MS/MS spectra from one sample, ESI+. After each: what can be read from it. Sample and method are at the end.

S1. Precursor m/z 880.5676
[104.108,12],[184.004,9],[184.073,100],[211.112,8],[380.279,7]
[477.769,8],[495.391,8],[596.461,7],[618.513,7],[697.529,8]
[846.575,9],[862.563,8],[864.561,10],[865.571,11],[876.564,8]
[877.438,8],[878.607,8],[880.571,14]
C48H83NO11P+; most likely C48H82NO11P as [M+H]+. No structure assigned. Likely class: Glycerophospholipids. Observed at 9.2 min.

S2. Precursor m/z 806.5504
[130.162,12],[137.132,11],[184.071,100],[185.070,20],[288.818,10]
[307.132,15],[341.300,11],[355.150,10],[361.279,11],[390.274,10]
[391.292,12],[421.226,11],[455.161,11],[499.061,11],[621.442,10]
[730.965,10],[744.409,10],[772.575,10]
By mass alone: 137.132 C10H17+. Observed at 9.3 min.

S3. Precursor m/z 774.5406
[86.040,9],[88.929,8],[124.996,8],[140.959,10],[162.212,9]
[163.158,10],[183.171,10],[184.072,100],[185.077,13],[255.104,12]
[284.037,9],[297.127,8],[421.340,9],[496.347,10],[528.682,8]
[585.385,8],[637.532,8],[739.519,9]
Best ion formula, uncertain: C45H77NO7P+. Observed at 8.9 min.

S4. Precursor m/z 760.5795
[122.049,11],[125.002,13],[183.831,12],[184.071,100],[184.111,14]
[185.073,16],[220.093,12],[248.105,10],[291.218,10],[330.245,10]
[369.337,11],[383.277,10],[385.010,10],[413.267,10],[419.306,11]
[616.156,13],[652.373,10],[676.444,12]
Best ion formula, uncertain: C42H83NO8P+. This scan alone may not settle the call. Observed at 8.9 min.

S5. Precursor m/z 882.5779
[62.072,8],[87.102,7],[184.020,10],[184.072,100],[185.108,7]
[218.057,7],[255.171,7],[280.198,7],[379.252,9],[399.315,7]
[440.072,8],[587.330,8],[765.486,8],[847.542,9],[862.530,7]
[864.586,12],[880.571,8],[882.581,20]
Best ion formula, uncertain: C48H83NO11P+. The selected precursor is its M+2 isotope peak. Observed at 9.2 min.

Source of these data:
Source: Mus musculus
Acquired on: maXis
Sex: female
Extract: ethanol-water (9:1)
Genotype: specific pathogen free
Health: healthy
Method: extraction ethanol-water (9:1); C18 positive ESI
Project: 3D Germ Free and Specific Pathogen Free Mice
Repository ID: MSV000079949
